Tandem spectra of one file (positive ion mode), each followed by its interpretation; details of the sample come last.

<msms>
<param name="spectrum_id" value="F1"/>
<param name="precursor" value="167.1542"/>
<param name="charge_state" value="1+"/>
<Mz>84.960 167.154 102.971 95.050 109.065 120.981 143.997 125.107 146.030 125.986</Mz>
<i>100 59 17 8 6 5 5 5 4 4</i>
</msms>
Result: Best ion formula, uncertain: C10H19N2+. The call may need more than this one scan. Much of the strong signal is not assigned to this ion. RT = 168 s

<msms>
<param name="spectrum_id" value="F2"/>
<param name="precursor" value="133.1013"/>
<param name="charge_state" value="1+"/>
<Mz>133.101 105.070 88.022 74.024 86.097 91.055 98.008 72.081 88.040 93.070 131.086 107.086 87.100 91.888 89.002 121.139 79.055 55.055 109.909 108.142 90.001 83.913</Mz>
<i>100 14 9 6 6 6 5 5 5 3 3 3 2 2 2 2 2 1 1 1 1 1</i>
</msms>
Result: Precursor loses C2H4 to 105.070, C3H6 to 91.055. Fragments with one fitting formula: 131.086 C10H11+, 107.086 C8H11+, 105.070 C8H9+, 93.070 C7H9+, 91.055 C7H7+, 79.055 C6H7+. Possible markers: 91.055 (benzyl or tropylium). RT = 174 s

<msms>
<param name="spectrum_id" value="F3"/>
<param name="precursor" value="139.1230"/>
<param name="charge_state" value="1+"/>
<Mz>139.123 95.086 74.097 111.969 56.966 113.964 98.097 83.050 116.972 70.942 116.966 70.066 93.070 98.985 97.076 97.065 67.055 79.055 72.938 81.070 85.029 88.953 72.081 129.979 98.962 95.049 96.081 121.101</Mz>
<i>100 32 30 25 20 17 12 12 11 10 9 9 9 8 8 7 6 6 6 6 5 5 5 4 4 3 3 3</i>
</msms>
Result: Best ion formula, uncertain: C8H15N2+. The call may need more than this one scan. RT = 166 s

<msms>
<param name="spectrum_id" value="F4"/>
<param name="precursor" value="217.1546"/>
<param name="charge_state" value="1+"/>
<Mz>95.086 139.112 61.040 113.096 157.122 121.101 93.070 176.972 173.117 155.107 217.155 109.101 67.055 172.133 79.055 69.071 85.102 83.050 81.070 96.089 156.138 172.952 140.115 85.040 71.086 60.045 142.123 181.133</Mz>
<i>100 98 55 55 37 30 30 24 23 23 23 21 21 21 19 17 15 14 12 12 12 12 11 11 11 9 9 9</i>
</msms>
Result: Likely formula C10H20N2O3 ([M+H]+, ion C10H21N2O3+). This scan alone may not settle the call. RT = 168 s.
Assigned peaks: m/z 60.045 C2H6NO+ | m/z 67.055 C5H7+ | m/z 69.071 C5H9+ | m/z 71.086 C5H11+ | m/z 79.055 C6H7+ | m/z 81.070 C6H9+ | m/z 83.050 C5H7O+ | m/z 85.040 C3H5N2O+ | m/z 85.102 C6H13+ | m/z 93.070 C7H9+ | m/z 95.086 C7H11+ | m/z 109.101 C8H13+ | m/z 113.096 C7H13O+ | m/z 121.101 C9H13+ | m/z 139.112 C9H15O+ | m/z 142.123 C8H16NO+ | m/z 155.107 C9H15O2+ | m/z 156.138 C9H18NO+ | m/z 157.122 C9H17O2+ | m/z 172.133 C9H18NO2+ | m/z 173.117 C9H17O3+ | m/z 181.133 C10H17N2O+ | m/z 217.155 C10H21N2O3+ precursor

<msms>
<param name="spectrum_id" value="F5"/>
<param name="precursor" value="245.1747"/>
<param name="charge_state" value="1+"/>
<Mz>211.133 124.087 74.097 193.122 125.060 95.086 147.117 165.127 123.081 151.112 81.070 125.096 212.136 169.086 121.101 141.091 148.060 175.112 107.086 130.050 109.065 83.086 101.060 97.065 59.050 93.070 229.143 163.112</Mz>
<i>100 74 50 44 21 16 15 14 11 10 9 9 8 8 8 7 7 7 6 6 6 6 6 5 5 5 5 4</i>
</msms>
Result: Likely formula C13H24O4 ([M+H]+, ion C13H25O4+). RT = 164 s.
Assigned peaks: m/z 59.050 C3H7O+ | m/z 81.070 C6H9+ | m/z 83.086 C6H11+ | m/z 93.070 C7H9+ | m/z 95.086 C7H11+ | m/z 97.065 C6H9O+ | m/z 101.060 C5H9O2+ | m/z 107.086 C8H11+ | m/z 109.065 C7H9O+ | m/z 121.101 C9H13+ | m/z 123.081 C8H11O+ | m/z 125.060 C7H9O2+ | m/z 125.096 C8H13O+ | m/z 141.091 C8H13O2+ | m/z 147.117 C11H15+ | m/z 151.112 C10H15O+ | m/z 163.112 C11H15O+ | m/z 165.127 C11H17O+ | m/z 175.112 C12H15O+ | m/z 193.122 C12H17O2+ | m/z 211.133 C12H19O3+ | m/z 229.143 C12H21O4+

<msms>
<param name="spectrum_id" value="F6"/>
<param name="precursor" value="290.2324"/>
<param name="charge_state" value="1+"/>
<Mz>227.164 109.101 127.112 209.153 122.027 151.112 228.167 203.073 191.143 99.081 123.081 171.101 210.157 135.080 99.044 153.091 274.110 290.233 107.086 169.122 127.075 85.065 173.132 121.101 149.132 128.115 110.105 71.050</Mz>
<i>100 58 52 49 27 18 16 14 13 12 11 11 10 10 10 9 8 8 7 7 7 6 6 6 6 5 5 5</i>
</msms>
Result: Likely formula C15H28O4 ([M+NH4]+, ion C15H32NO4+). RT = 169 s.
Assigned peaks: m/z 71.050 C4H7O+ | m/z 85.065 C5H9O+ | m/z 99.044 C5H7O2+ | m/z 99.081 C6H11O+ | m/z 107.086 C8H11+ | m/z 109.101 C8H13+ | m/z 121.101 C9H13+ | m/z 123.081 C8H11O+ | m/z 127.075 C7H11O2+ | m/z 127.112 C8H15O+ | m/z 135.080 C9H11O+ | m/z 149.132 C11H17+ | m/z 151.112 C10H15O+ | m/z 153.091 C9H13O2+ | m/z 173.132 C13H17+ | m/z 191.143 C13H19O+ | m/z 209.153 C13H21O2+ | m/z 227.164 C13H23O3+ | m/z 290.233 C15H32NO4+ precursor

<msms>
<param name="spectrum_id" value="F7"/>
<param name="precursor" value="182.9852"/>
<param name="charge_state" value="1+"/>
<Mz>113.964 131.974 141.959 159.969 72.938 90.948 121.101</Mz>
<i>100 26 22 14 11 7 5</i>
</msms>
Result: Reads as inorganic or metal-containing ion. RT = 166 s

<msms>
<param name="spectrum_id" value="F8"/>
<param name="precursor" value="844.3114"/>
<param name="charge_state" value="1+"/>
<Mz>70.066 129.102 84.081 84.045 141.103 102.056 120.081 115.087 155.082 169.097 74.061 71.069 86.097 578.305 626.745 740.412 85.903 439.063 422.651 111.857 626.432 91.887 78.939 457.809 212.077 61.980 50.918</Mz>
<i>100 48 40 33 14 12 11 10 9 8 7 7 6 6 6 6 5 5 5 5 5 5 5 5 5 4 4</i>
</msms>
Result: Fragments with one fitting formula: 169.097 C8H13N2O2+, 155.082 C7H11N2O2+, 141.103 C7H13N2O+, 129.102 C6H13N2O+, 120.081 C8H10N+, 115.087 C5H11N2O+, 102.056 C4H8NO2+, 84.081 C5H10N+, 84.045 C4H6NO+. Possible markers: 84.081 (lysine or pipecolate immonium), 84.045 (glutamate or glutamine fragment). RT = 165 s

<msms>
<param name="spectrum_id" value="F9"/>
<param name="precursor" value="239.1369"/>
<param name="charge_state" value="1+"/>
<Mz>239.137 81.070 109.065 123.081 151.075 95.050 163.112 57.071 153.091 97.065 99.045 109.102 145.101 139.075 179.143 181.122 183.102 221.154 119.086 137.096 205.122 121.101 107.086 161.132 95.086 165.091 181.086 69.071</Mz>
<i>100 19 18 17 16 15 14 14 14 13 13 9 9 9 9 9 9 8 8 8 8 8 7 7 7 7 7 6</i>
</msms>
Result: Best ion formula, uncertain: C10H20N2NaO3+. This ion alone may not settle the call. RT = 165 s.
Assigned peaks: m/z 57.071 C4H9+ | m/z 69.071 C5H9+ | m/z 81.070 C6H9+ | m/z 95.050 C6H7O+ | m/z 95.086 C7H11+ | m/z 97.065 C6H9O+ | m/z 99.045 C5H7O2+ | m/z 107.086 C8H11+ | m/z 109.065 C7H9O+ | m/z 109.102 C8H13+ | m/z 119.086 C9H11+ | m/z 121.101 C9H13+ | m/z 123.081 C8H11O+ | m/z 137.096 C9H13O+ | m/z 139.075 C8H11O2+ | m/z 151.075 C9H11O2+ | m/z 153.091 C9H13O2+ | m/z 165.091 C10H13O2+ | m/z 183.102 C10H15O3+ | m/z 239.137 C10H20N2NaO3+ precursor

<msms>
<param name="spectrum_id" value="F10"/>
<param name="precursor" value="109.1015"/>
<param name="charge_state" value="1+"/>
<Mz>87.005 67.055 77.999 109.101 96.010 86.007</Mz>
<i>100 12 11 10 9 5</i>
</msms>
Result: Composition C8H13+; not identified further. This scan alone may not settle the call. Much of the strong signal is not assigned to this ion. RT = 169 s

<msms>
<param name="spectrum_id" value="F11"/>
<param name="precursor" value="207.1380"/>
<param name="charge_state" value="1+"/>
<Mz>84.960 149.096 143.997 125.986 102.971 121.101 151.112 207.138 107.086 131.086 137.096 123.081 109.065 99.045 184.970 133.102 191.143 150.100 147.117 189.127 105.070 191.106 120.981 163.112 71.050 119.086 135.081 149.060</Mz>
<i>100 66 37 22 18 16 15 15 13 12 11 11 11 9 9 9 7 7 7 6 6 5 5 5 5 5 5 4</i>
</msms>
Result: Composition C13H19O2+; not identified further. Much of the strong signal is not assigned to this ion. RT = 176 s

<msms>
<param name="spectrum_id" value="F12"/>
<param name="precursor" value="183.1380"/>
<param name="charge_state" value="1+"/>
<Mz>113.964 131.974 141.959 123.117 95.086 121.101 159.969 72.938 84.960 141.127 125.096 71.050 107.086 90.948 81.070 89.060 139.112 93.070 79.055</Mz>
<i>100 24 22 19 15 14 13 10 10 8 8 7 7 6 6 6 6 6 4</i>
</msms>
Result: Likely formula C11H18O2 ([M+H]+, ion C11H19O2+). Much of the strong signal is not assigned to this ion. RT = 172 s

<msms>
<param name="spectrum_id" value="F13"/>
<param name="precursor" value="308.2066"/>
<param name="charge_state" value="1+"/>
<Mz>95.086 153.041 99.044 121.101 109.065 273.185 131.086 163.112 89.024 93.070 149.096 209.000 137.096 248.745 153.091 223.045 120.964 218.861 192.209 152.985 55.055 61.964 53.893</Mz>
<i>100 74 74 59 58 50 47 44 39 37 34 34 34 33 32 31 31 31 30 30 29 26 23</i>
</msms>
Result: Best ion formula, uncertain: C14H30NO6+. RT = 176 s.
Assigned peaks: m/z 55.055 C4H7+ | m/z 89.024 C3H5O3+ | m/z 93.070 C7H9+ | m/z 95.086 C7H11+ | m/z 99.044 C5H7O2+ | m/z 109.065 C7H9O+ | m/z 121.101 C9H13+ | m/z 131.086 C10H11+ | m/z 137.096 C9H13O+ | m/z 149.096 C10H13O+ | m/z 153.041 C4H9O6+ | m/z 153.091 C9H13O2+ | m/z 163.112 C11H15O+

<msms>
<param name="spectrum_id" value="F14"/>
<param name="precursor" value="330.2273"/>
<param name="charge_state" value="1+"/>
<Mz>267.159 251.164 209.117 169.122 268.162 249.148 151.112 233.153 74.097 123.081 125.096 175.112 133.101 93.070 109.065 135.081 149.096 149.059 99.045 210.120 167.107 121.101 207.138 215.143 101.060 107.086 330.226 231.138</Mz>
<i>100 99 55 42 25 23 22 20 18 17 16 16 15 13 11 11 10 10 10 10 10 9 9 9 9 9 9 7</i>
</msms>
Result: Likely formula C17H28O5 ([M+NH4]+, ion C17H32NO5+). RT = 178 s.
Assigned peaks: m/z 93.070 C7H9+ | m/z 99.045 C5H7O2+ | m/z 101.060 C5H9O2+ | m/z 107.086 C8H11+ | m/z 109.065 C7H9O+ | m/z 121.101 C9H13+ | m/z 123.081 C8H11O+ | m/z 125.096 C8H13O+ | m/z 133.101 C10H13+ | m/z 135.081 C9H11O+ | m/z 149.059 C9H9O2+ | m/z 149.096 C10H13O+ | m/z 151.112 C10H15O+ | m/z 167.107 C10H15O2+ | m/z 169.122 C10H17O2+ | m/z 175.112 C12H15O+ | m/z 215.143 C15H19O+ | m/z 231.138 C15H19O2+ | m/z 233.153 C15H21O2+ | m/z 249.148 C15H21O3+ | m/z 251.164 C15H23O3+ | m/z 267.159 C15H23O4+ | m/z 330.226 C17H32NO5+ precursor
Possible structures for C17H28O5 [M+NH4]+ (probability): 22% Arteether, CCOC1OC2OC3(C)CCC4C(C)CCC(C1C)C24OO3 | 78% not listed

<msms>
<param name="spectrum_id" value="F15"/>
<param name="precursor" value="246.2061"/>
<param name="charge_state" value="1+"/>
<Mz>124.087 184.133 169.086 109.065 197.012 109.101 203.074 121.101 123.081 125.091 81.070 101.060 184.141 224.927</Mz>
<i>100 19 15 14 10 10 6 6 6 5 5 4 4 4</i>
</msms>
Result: Best ion formula, uncertain: C13H28NO3+. This scan alone may not settle the call. RT = 173 s

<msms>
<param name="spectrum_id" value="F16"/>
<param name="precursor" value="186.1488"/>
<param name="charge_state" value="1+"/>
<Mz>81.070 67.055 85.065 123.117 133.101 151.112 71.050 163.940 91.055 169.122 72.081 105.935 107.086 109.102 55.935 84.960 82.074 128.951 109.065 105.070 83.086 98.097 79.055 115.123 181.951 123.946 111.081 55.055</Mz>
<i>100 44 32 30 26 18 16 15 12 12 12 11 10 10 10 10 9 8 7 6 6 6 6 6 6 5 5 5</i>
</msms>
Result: Likely formula C10H16O2 ([M+NH4]+, ion C10H20NO2+). RT = 179 s.
Assigned peaks: m/z 55.055 C4H7+ | m/z 67.055 C5H7+ | m/z 71.050 C4H7O+ | m/z 79.055 C6H7+ | m/z 81.070 C6H9+ | m/z 83.086 C6H11+ | m/z 85.065 C5H9O+ | m/z 91.055 C7H7+ | m/z 105.070 C8H9+ | m/z 107.086 C8H11+ | m/z 109.065 C7H9O+ | m/z 109.102 C8H13+ | m/z 111.081 C7H11O+ | m/z 123.117 C9H15+ | m/z 133.101 C10H13+ | m/z 151.112 C10H15O+ | m/z 169.122 C10H17O2+

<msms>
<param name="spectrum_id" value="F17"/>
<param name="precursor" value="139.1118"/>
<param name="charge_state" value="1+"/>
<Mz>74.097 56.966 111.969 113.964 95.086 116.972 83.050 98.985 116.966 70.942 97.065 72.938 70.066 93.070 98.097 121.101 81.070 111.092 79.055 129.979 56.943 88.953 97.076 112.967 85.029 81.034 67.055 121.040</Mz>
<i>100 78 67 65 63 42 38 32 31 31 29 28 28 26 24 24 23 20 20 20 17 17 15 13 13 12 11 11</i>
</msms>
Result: Precursor loses H2O to 121.101, C3H6 to 97.065, C2H6O to 93.070, C4H8 to 83.050. Fragments with one fitting formula: 121.101 C9H13+, 111.092 C6H11N2+, 98.097 C6H12N+, 97.076 C5H9N2+, 97.065 C6H9O+, 95.086 C7H11+, 93.070 C7H9+, 83.050 C5H7O+, 81.070 C6H9+, 79.055 C6H7+. RT = 166 s

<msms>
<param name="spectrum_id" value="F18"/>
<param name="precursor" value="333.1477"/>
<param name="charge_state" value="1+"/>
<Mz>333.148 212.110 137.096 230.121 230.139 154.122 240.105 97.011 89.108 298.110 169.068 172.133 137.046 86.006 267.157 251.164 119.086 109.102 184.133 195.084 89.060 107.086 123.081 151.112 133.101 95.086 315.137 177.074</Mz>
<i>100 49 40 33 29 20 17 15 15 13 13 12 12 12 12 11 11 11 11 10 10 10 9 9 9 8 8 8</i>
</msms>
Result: Likely formula C14H24N2O5S ([M+H]+, ion C14H25N2O5S+). RT = 172 s.
Assigned peaks: m/z 86.006 C3H4NS+ | m/z 89.060 C4H9O2+ | m/z 89.108 C4H13N2+ | m/z 95.086 C7H11+ | m/z 97.011 C5H5S+ | m/z 107.086 C8H11+ | m/z 109.102 C8H13+ | m/z 119.086 C9H11+ | m/z 123.081 C8H11O+ | m/z 133.101 C10H13+ | m/z 137.096 C9H13O+ | m/z 151.112 C10H15O+ | m/z 154.122 C9H16NO+ | m/z 169.068 C9H13OS+ | m/z 172.133 C9H18NO2+ | m/z 177.074 C11H13S+ | m/z 184.133 C10H18NO2+ | m/z 195.084 C11H15OS+ | m/z 212.110 C11H18NOS+ | m/z 230.121 C11H20NO2S+ | m/z 230.139 C11H20NO4+ | m/z 240.105 C12H18NO2S+ | m/z 298.110 C14H20NO4S+ | m/z 333.148 C14H25N2O5S+ precursor
Possible structures for C14H24N2O5S [M+H]+ (probability): 17% O=C(O)CCCCCCCC1NC(C(=O)NCC(=O)O)CS1 (in silico) | 83% not listed

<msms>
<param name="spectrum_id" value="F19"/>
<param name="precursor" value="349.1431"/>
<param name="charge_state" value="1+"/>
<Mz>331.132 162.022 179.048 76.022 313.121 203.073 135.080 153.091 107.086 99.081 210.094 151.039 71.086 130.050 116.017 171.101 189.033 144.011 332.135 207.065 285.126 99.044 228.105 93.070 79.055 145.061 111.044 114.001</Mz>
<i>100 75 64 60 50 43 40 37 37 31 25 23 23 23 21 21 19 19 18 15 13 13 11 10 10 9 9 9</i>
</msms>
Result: Likely formula C14H24N2O6S ([M+H]+, ion C14H25N2O6S+). RT = 168 s.
Assigned peaks: m/z 71.086 C5H11+ | m/z 76.022 C2H6NS+ | m/z 79.055 C6H7+ | m/z 93.070 C7H9+ | m/z 99.044 C5H7O2+ | m/z 99.081 C6H11O+ | m/z 107.086 C8H11+ | m/z 111.044 C6H7O2+ | m/z 114.001 C4H4NOS+ | m/z 116.017 C4H6NOS+ | m/z 130.050 C5H8NO3+ | m/z 135.080 C9H11O+ | m/z 144.011 C5H6NO2S+ | m/z 145.061 C5H9N2O3+ | m/z 151.039 C8H7O3+ | m/z 153.091 C9H13O2+ | m/z 162.022 C5H8NO3S+ | m/z 171.101 C9H15O3+ | m/z 179.048 C5H11N2O3S+ | m/z 189.033 C6H9N2O3S+ | m/z 203.073 C9H15O3S+ | m/z 207.065 C11H11O4+ | m/z 210.094 C11H16NOS+ | m/z 228.105 C11H18NO2S+ | m/z 285.126 C13H21N2O3S+ | m/z 313.121 C14H21N2O4S+ | m/z 331.132 C14H23N2O5S+
Possible structures for C14H24N2O6S [M+H]+ (probability): 10% CCCCCC(=O)C(CC(=O)O)SCC(N)C(=O)NCC(=O)O (in silico) | 90% not listed

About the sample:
Organism or sample type: Homo sapiens
Acquired on: Q Exactive
Study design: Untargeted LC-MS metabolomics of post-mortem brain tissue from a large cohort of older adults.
This injection: material: brain tissue
Study: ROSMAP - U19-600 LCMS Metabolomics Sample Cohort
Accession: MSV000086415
